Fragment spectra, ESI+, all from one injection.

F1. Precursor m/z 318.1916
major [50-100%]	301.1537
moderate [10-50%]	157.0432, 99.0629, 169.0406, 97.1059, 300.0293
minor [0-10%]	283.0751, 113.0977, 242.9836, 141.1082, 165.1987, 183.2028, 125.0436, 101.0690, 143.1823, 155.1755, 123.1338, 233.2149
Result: Ion formula C15H28NO6+; adduct and structure open. A better scan would help confirm this. RT = 111 s

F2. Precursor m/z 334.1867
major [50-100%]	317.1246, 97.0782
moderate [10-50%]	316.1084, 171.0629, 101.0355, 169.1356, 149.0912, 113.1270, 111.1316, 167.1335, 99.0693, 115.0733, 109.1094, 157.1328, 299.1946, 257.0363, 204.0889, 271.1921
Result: No confident formula. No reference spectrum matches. RT = 115 s

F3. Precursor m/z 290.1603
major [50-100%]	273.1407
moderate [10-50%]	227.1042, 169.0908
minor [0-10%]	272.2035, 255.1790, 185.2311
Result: Ion formula C13H24NO6+; adduct and structure open. A better scan would help confirm this. Much of the strong signal is not assigned to this ion. RT = 119 s

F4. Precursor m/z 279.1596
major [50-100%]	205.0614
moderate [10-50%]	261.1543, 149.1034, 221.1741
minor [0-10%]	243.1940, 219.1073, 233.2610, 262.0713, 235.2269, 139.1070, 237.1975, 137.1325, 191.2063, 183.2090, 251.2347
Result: Ion formula C16H23O4+; adduct and structure open. A better scan would help confirm this. Much of the strong signal is not assigned to this ion. RT = 121 s

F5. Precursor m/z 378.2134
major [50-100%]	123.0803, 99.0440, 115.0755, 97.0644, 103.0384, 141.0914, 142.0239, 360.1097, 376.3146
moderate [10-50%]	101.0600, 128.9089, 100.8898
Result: Tentative composition C17H32NO8+. A better scan would help confirm this. Confidence 0.67. RT = 121 s.
Fragment ions: 97.0644: C6H9O+; 99.0440: C5H7O2+; 101.0600: C5H9O2+; 103.0384: C4H7O3+; 115.0755: C6H11O2+; 123.0803: C8H11O+; 141.0914: C8H13O2+

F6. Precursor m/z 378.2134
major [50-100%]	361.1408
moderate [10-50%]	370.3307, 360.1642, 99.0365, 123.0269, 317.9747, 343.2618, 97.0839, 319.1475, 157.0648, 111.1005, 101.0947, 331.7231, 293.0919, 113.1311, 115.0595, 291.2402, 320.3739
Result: Tentative composition C17H32NO8+. A better scan would help confirm this. Much of the strong signal is not assigned to this ion. RT = 122 s

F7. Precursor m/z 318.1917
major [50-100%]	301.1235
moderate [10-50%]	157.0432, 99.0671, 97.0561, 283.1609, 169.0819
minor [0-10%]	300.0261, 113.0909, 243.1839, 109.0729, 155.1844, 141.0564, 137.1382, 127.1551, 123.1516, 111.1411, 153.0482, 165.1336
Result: Ion formula C15H28NO6+; adduct and structure open. A better scan would help confirm this. Much of the strong signal is not assigned to this ion. RT = 124 s

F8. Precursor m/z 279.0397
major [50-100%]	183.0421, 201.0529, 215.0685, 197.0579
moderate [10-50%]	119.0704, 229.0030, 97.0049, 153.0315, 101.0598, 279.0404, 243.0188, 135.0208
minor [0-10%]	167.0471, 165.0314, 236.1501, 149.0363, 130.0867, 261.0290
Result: Losses from the precursor: 2 H2O to 243.0188. Tentative formulas, best first: C6H17O8P2+ (score 0.71, explains 94%). The first would be C6H16O8P2 as [M+H]+. If C6H17O8P2+: fragment formulas: 261.0290 C6H15O7P2+, 243.0188 C6H13O6P2+, 229.0030 C5H11O6P2+, 197.0579 C6H14O5P+, 183.0421 C5H12O5P+, 167.0471 C5H12O4P+, 165.0314 C5H10O4P+, 153.0315 C4H10O4P+, 149.0363 C5H10O3P+, 135.0208 C4H8O3P+, 119.0704 C5H11O3+, 101.0598 C5H9O2+, 97.0049 CH6O3P+. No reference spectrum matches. RT = 135 s

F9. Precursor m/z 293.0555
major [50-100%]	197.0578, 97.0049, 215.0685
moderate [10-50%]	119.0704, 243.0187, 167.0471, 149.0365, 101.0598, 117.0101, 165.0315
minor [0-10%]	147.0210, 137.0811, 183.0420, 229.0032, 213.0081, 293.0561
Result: Tentative formulas, best first: C7H19O8P2+ (score 0.57, explains 100%). The first would be C7H18O8P2 as [M+H]+. If C7H19O8P2+: fragment formulas: 243.0187 C6H13O6P2+, 229.0032 C5H11O6P2+, 197.0578 C6H14O5P+, 183.0420 C5H12O5P+, 167.0471 C5H12O4P+, 165.0315 C5H10O4P+, 149.0365 C5H10O3P+, 147.0210 C5H8O3P+, 137.0811 C5H13O4+, 119.0704 C5H11O3+, 101.0598 C5H9O2+, 97.0049 CH6O3P+. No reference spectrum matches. RT = 136 s

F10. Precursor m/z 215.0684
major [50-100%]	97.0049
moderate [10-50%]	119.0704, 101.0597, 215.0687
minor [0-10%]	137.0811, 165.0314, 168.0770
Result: Tentative composition C6H16O6P+. Likely class: Organic phosphonic acids and derivatives. Confidence 0.68. RT = 138 s.
Fragment ions: 97.0049: CH6O3P+; 101.0597: C5H9O2+; 119.0704: C5H11O3+ (loss of CH5O3P); 165.0314: C5H10O4P+ (loss of CH6O2); 215.0687: precursor

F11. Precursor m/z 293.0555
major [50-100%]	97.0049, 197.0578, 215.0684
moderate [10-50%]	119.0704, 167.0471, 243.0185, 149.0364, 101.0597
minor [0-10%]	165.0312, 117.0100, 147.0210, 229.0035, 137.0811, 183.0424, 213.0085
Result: Tentative composition C7H19O8P2+. Another ion of the same compound would help confirm this. Confidence 0.63. RT = 143 s.
Fragment ions: 97.0049: CH6O3P+; 101.0597: C5H9O2+; 119.0704: C5H11O3+; 137.0811: C5H13O4+; 147.0210: C5H8O3P+; 149.0364: C5H10O3P+; 165.0312: C5H10O4P+; 167.0471: C5H12O4P+; 197.0578: C6H14O5P+ (loss of CH5O3P); 229.0035: C5H11O6P2+ (loss of C2H8O2); 243.0185: C6H13O6P2+ (loss of CH6O2)

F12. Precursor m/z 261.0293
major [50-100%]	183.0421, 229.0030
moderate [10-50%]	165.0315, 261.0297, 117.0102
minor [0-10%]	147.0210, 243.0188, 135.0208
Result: Reads as metal adduct ion. Confidence 0.72. RT = 146 s

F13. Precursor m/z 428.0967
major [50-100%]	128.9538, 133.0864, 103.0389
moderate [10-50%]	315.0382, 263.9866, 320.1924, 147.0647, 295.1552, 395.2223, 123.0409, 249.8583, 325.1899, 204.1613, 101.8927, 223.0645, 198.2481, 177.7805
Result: By mass alone: 133.0864 C6H13O3+, 103.0389 C4H7O3+. Possible markers: 133.0864 (polyethylene glycol unit). No confident formula. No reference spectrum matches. RT = 151 s

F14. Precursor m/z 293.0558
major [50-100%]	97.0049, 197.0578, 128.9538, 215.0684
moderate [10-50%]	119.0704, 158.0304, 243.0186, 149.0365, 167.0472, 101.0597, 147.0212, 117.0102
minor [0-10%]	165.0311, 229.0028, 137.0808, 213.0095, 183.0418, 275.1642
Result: Tentative composition C7H19O8P2+. Another ion of the same compound would help confirm this. Confidence 0.69. RT = 153 s.
Fragment ions: 97.0049: CH6O3P+; 101.0597: C5H9O2+; 119.0704: C5H11O3+; 137.0808: C5H13O4+; 147.0212: C5H8O3P+; 149.0365: C5H10O3P+; 165.0311: C5H10O4P+; 167.0472: C5H12O4P+; 197.0578: C6H14O5P+ (loss of CH5O3P); 229.0028: C5H11O6P2+ (loss of C2H8O2); 243.0186: C6H13O6P2+ (loss of CH6O2)

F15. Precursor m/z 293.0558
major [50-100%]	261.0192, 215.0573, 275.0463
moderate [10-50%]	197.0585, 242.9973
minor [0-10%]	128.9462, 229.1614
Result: Tentative composition C7H19O8P2+. Another ion of the same compound would help confirm this. Much of the strong signal is not assigned to this ion. RT = 153 s

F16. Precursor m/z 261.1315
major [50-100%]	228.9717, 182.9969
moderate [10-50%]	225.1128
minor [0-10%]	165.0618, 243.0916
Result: Ion formula C10H22NaO6+; adduct and structure open. Another ion of the same compound would help confirm this. Much of the strong signal is not assigned to this ion. RT = 155 s

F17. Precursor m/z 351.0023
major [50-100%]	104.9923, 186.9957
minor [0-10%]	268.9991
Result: Probably not a sample metabolite as such: salt cluster ion, C8H12O8Na5+. Confidence 0.97. RT = 159 s

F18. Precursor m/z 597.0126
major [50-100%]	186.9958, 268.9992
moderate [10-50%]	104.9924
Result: Probably not a sample metabolite as such: salt cluster ion, C14H21O14Na8+. Confidence 0.94. RT = 160 s

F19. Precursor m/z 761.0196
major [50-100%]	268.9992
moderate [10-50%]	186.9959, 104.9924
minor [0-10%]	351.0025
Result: Probably not a sample metabolite as such: salt cluster ion, C18H27O18Na10+. Confidence 0.85. RT = 160 s

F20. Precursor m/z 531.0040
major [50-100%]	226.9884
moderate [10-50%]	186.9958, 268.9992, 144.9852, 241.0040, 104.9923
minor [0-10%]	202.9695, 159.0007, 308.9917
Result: Reads as inorganic or metal-containing ion. A better scan would help confirm this. Confidence 0.74. RT = 164 s

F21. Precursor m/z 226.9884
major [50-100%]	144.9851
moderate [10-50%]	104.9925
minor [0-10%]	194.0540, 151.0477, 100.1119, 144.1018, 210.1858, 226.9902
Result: Probably not a sample metabolite as such: salt cluster ion, C4H7O5Na4+. A better scan would help confirm this. Confidence 0.94. RT = 168 s

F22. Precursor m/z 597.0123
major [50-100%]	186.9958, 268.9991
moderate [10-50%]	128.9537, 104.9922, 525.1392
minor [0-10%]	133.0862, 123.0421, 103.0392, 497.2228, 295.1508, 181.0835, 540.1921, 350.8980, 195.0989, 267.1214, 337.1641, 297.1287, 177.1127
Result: Probably not a sample metabolite as such: salt cluster ion, C14H21O14Na8+. A better scan would help confirm this. Confidence 0.92. RT = 171 s

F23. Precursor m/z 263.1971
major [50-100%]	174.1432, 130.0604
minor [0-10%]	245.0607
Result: Ion formula C12H27N2O4+; adduct and structure open. A better scan would help confirm this. Much of the strong signal is not assigned to this ion. RT = 178 s

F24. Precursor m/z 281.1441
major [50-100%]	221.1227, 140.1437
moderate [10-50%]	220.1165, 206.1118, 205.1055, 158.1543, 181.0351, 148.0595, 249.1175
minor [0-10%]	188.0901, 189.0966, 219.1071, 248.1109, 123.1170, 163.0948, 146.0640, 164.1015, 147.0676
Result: Losses from the precursor: CH4O to 249.1175, C2H4O2 to 221.1227, C2H5NO2 to 206.1118. By mass alone: 140.1437 C9H18N+. No confident formula. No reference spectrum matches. RT = 182 s

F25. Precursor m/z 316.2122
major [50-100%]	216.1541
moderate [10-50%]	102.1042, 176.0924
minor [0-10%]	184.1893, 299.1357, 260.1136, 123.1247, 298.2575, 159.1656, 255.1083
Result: Ion formula C16H30NO5+; adduct and structure open. A better scan would help confirm this. RT = 189 s

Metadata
Species: Homo sapiens
Mass spectrometer: LTQ Velos ETD
Material: cerebrospinal fluid
Clinical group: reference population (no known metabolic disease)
Method: lipidomics LC-MS/MS positive mode
Title: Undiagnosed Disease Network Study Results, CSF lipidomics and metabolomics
